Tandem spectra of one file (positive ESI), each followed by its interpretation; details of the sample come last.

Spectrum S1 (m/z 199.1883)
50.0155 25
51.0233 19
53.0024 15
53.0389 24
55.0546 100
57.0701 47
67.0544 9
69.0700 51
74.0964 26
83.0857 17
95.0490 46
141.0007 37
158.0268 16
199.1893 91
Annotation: Likely formula C12H23NO ([M+H]+, ion C12H24NO+). The selected precursor is its M+1 isotope peak. Confidence 0.92. RT = 13.3 min

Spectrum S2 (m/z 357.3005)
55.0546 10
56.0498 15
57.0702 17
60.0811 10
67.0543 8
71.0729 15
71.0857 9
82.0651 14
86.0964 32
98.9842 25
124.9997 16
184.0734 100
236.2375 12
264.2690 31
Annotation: Low-mass fragments fit 86.0964 C5H12N+, 82.0651 C5H8N+, 71.0857 C5H11+, 67.0543 C5H7+, 60.0811 C3H10N+, 57.0702 C4H9+, 56.0498 C3H6N+, 55.0546 C4H7+. RT = 13.2 min

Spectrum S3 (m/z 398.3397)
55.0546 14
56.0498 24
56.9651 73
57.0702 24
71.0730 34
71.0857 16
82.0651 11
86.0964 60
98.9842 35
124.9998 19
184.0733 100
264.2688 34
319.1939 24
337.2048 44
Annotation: Low-mass fragments fit 86.0964 C5H12N+, 82.0651 C5H8N+, 71.0857 C5H11+, 57.0702 C4H9+, 56.0498 C3H6N+, 55.0546 C4H7+. RT = 13.2 min

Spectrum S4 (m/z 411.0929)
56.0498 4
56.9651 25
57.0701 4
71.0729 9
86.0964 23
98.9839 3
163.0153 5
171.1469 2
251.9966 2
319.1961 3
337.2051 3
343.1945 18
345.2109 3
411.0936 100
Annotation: Low-mass fragments fit 86.0964 C5H12N+, 57.0701 C4H9+, 56.0498 C3H6N+. Commonly read as 86.0964 (leucine or isoleucine immonium), though other structures fit. RT = 13.2 min

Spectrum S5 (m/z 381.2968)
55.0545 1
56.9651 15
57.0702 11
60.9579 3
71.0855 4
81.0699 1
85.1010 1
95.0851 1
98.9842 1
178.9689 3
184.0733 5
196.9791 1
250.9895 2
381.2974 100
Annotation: Low-mass fragments fit 95.0851 C7H11+, 85.1010 C6H13+, 81.0699 C6H9+, 71.0855 C5H11+, 57.0702 C4H9+, 55.0545 C4H7+. RT = 13.2 min

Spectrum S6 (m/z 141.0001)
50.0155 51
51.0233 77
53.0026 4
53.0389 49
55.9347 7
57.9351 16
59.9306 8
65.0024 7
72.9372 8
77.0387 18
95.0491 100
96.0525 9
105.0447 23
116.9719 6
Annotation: Composition C6H5O2S+; not identified further. Confidence 1.00. RT = 13.3 min.
Peak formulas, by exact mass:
50.0155: C4H2+•
51.0233: C4H3+
53.0389: C4H5+
65.0024: C4HO+
77.0387: C6H5+

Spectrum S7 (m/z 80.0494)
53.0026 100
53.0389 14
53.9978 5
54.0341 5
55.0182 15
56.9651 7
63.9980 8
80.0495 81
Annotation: Composition C5H6N+; not identified further. A better scan would help confirm this. Much of the strong signal is not assigned to this ion. RT = 13.2 min

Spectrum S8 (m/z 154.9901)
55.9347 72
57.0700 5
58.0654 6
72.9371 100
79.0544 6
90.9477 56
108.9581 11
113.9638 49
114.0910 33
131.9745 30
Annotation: Reads as inorganic or metal-containing ion. Confidence 0.80. RT = 13.3 min

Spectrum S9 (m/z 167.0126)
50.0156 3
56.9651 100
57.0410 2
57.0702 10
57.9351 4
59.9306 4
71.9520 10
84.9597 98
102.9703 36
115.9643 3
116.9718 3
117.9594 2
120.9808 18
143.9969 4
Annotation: Reads as inorganic or metal-containing ion. Confidence 0.80. RT = 13.3 min

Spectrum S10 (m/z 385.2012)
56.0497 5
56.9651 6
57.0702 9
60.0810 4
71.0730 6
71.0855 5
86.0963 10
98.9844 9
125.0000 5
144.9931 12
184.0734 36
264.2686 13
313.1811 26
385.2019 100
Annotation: Low-mass fragments fit 86.0963 C5H12N+, 71.0855 C5H11+, 60.0810 C3H10N+, 57.0702 C4H9+, 56.0497 C3H6N+. RT = 13.2 min

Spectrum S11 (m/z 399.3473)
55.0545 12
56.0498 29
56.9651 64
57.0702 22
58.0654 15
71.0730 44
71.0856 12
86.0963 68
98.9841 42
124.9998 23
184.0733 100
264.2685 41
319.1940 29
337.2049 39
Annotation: Low-mass fragments fit 86.0963 C5H12N+, 71.0856 C5H11+, 58.0654 C3H8N+, 57.0702 C4H9+, 56.0498 C3H6N+, 55.0545 C4H7+. RT = 13.3 min

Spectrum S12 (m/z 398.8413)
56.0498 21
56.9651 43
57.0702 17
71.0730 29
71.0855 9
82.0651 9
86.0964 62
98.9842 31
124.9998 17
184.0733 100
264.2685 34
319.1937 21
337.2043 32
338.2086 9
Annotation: Low-mass fragments fit 86.0964 C5H12N+, 82.0651 C5H8N+, 71.0855 C5H11+, 57.0702 C4H9+, 56.0498 C3H6N+. RT = 13.3 min

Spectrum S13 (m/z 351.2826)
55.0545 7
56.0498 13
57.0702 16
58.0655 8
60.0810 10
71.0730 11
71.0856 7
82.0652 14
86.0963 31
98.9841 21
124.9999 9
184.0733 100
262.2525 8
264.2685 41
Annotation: Low-mass fragments fit 86.0963 C5H12N+, 82.0652 C5H8N+, 71.0856 C5H11+, 60.0810 C3H10N+, 58.0655 C3H8N+, 57.0702 C4H9+, 56.0498 C3H6N+, 55.0545 C4H7+. RT = 13.3 min

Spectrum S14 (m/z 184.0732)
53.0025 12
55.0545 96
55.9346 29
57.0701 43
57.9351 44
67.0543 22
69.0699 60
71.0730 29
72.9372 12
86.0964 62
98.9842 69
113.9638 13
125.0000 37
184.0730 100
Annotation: Tentative composition C5H15NO4P+. Possibly formed in the source. Confidence 0.79. RT = 13.3 min.
Peak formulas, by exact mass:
53.0025: C3HO+
55.0545: C4H7+
57.0701: C4H9+
67.0543: C5H7+
69.0699: C5H9+
86.0964: C5H12N+
98.9842: H4O4P+
125.0000: C2H6O4P+
184.0730: precursor

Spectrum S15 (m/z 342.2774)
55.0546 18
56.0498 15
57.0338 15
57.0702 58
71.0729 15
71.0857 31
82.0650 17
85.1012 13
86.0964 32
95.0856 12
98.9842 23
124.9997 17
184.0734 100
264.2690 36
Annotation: Low-mass fragments fit 95.0856 C7H11+, 86.0964 C5H12N+, 85.1012 C6H13+, 82.0650 C5H8N+, 71.0857 C5H11+, 57.0702 C4H9+, 57.0338 C3H5O+, 56.0498 C3H6N+, 55.0546 C4H7+. RT = 13.2 min

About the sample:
Species: Homo sapiens
MS platform: Q Exactive
Material: plasma
Clinical group: first episode psychosis
Dataset: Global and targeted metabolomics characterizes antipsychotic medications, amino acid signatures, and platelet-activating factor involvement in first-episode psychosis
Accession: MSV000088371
